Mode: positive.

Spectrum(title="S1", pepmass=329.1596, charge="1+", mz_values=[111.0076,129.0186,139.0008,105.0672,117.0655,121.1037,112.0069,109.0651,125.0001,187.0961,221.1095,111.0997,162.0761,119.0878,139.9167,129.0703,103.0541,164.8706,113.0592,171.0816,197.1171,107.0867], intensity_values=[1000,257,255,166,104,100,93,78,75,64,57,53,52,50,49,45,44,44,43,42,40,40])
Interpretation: Ion formula probably C16H25O7+. Confidence 0.57. Elutes at 2167 s.
Peak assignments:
m/z 103.0541 C8H7+
m/z 109.0651 C7H9O+
m/z 111.0076 C5H3O3+
m/z 113.0592 C6H9O2+
m/z 129.0186 C5H5O4+
m/z 129.0703 C10H9+
m/z 187.0961 C9H15O4+
m/z 197.1171 C11H17O3+

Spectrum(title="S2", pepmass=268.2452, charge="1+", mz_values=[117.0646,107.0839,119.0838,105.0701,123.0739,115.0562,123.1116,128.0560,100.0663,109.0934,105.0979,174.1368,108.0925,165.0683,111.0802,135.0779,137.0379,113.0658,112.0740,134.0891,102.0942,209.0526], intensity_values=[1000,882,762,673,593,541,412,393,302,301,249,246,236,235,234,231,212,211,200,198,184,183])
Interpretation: No annotation. Elutes at 2174 s.

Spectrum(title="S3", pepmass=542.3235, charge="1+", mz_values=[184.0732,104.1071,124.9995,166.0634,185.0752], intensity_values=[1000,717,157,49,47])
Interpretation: Likely the lipid LPC 20:5 (C28H48NO7P, [M+H]+). Confidence 0.83. Elutes at 2176 s.
Peak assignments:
m/z 104.1071 C5H14NO+
m/z 124.9995 C2H6O4P+
m/z 166.0634 C5H13NO3P+
m/z 184.0732 C5H15NO4P+

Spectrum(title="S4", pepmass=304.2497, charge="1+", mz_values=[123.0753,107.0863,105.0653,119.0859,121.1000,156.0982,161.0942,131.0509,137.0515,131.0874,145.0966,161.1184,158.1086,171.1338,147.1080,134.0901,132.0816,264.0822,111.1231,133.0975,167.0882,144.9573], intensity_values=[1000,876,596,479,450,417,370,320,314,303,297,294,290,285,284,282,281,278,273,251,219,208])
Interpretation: Ion formula probably C16H34NO4+. A better scan would help confirm this. Much of the strong signal is not assigned to this ion. Elutes at 2178 s.

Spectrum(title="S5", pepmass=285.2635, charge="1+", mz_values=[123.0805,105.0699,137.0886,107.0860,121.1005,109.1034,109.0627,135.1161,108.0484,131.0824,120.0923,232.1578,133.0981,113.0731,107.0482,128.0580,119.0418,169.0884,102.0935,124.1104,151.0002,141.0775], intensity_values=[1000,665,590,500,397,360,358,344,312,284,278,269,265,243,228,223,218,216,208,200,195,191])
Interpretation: No annotation. Elutes at 2181 s.

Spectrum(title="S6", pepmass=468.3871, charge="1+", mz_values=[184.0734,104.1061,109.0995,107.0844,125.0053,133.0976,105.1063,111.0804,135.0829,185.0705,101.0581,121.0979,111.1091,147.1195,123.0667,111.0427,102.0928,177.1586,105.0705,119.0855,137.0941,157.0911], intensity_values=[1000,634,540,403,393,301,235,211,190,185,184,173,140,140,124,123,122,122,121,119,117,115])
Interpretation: Low-mass fragments fit 133.0976 C5H13N2O2+, 119.0855 C9H11+, 111.0804 C7H11O+, 105.0705 C8H9+. Elutes at 2183 s.

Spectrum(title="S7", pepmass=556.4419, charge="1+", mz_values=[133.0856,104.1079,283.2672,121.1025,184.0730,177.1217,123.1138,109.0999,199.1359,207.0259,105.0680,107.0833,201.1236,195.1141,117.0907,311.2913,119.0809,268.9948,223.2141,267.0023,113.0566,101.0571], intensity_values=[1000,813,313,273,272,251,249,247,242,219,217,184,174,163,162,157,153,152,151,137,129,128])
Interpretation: Ion formula probably C28H62NO9+. A better scan would help confirm this. Elutes at 2185 s.

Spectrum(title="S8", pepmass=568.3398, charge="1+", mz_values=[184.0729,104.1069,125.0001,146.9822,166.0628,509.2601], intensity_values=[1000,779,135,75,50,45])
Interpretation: Likely formula C30H50NO7P ([M+H]+, ion C30H51NO7P+). Class: Glycerophospholipids. Confidence 0.84. Elutes at 2186 s.
Peak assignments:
m/z 104.1069 C5H14NO+
m/z 125.0001 C2H6O4P+
m/z 166.0628 C5H13NO3P+
m/z 184.0729 C5H15NO4P+

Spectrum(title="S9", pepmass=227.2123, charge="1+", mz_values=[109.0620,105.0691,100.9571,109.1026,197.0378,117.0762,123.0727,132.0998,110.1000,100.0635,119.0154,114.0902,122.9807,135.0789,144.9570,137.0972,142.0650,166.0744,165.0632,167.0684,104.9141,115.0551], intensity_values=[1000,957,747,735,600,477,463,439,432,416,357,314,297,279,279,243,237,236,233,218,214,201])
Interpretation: Unknown. Elutes at 2187 s.

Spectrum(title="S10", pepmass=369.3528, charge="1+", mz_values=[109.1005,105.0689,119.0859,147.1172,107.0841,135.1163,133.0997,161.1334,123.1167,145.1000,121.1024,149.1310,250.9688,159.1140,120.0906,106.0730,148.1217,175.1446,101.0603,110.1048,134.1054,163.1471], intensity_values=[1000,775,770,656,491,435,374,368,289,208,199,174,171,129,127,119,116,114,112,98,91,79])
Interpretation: Low-mass fragments fit 147.1172 C11H15+, 123.1167 C9H15+, 119.0859 C9H11+. Elutes at 2191 s.

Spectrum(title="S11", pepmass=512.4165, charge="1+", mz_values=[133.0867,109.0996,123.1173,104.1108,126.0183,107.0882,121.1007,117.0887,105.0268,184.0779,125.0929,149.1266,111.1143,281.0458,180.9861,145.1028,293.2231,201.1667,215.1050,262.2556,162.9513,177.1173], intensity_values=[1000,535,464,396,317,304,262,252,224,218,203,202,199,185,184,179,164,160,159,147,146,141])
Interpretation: Ion formula probably C26H58NO8+. Much of the strong signal is not assigned to this ion. Elutes at 2192 s.

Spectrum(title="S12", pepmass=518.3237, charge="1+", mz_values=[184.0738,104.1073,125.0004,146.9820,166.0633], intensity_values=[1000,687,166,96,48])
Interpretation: Likely formula C26H48NO7P ([M+H]+, ion C26H49NO7P+). Confidence 0.88. Elutes at 2193 s.
Peak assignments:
m/z 104.1073 C5H14NO+
m/z 125.0004 C2H6O4P+
m/z 166.0633 C5H13NO3P+
m/z 184.0738 C5H15NO4P+

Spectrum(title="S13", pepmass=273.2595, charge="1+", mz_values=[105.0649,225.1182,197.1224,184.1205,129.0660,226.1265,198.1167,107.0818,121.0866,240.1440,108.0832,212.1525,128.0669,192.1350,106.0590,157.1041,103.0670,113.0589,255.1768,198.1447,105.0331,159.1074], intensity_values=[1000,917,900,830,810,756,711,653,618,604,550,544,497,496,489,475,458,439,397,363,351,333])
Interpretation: Unassigned. Elutes at 2196 s.

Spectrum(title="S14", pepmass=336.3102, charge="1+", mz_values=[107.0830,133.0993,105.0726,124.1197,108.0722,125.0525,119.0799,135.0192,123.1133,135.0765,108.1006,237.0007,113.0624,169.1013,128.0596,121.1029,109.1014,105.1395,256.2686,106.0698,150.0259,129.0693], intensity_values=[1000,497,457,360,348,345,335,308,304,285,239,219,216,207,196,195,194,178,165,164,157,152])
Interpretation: Low-mass fragments fit 109.1014 C8H13+. Elutes at 2199 s.

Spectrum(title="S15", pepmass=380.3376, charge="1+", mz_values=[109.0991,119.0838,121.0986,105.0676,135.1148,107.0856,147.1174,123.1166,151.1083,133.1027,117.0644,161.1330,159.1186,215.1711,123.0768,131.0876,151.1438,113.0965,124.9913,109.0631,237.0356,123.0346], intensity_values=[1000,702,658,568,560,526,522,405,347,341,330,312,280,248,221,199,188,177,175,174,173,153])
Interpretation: Ion formula probably C20H46NO5+. The call may need more than this one scan. Much of the strong signal is not assigned to this ion. Elutes at 2200 s.

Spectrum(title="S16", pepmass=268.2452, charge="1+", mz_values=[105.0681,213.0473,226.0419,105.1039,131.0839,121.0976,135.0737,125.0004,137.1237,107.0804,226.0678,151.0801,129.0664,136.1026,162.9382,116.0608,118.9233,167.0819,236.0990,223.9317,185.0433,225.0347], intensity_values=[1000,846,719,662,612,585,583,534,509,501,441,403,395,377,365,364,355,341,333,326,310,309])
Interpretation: Unassigned. Elutes at 2201 s.

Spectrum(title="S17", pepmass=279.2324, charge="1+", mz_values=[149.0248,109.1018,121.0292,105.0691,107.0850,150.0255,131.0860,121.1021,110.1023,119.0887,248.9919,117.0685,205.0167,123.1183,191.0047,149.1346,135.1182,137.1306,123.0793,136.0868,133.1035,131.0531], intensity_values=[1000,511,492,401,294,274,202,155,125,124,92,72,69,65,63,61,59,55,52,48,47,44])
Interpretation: Ion formula probably C18H31O2+. Elutes at 2207 s.

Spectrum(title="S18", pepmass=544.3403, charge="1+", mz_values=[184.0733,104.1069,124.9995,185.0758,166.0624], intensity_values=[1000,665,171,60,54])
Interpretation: Likely the lipid LPC 20:4 (C28H50NO7P, [M+H]+). Confidence 0.90. Elutes at 2208 s.
Peak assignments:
m/z 104.1069 C5H14NO+
m/z 124.9995 C2H6O4P+
m/z 166.0624 C5H13NO3P+
m/z 184.0733 C5H15NO4P+

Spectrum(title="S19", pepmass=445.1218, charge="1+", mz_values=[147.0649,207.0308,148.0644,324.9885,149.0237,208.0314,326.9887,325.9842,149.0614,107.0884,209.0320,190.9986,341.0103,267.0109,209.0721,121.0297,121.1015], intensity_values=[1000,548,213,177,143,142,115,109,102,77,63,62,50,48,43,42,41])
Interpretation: Reads as siloxane background ion. Confidence 0.95. Elutes at 2210 s.

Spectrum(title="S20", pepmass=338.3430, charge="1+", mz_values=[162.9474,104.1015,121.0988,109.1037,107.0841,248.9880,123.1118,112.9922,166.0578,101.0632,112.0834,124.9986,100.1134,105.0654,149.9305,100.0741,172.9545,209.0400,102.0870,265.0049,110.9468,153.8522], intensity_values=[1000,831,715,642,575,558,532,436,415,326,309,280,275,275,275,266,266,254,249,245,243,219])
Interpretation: Low-mass fragments fit 105.0654 C3H9N2O2+. Elutes at 2213 s.

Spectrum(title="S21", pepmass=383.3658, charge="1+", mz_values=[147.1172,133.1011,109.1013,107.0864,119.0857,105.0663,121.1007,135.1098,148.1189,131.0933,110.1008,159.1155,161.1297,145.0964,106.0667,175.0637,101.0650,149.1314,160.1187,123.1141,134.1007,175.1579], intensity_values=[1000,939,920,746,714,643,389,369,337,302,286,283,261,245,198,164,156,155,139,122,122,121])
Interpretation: Low-mass fragments fit 147.1172 C11H15+, 133.1011 C10H13+, 119.0857 C9H11+, 109.1013 C8H13+, 105.0663 C3H9N2O2+. Elutes at 2214 s.

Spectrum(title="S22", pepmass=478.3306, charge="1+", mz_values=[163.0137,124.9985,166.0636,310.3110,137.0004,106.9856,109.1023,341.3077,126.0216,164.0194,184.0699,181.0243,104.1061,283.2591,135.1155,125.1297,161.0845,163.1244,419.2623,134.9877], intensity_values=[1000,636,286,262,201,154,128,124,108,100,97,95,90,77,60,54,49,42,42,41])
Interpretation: Ion formula C24H49NO6P+; adduct and structure open. This ion alone may not settle the call. Elutes at 2217 s.

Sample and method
Listed for the study as a whole: rat, mouse
Mass spectrometer: 6530 QTOF/MS
Preparation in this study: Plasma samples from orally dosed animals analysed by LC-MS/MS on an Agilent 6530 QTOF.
Material: plasma
Time: 1 h
Study: sildenafil oral dosing in vivo data at rat, mouse
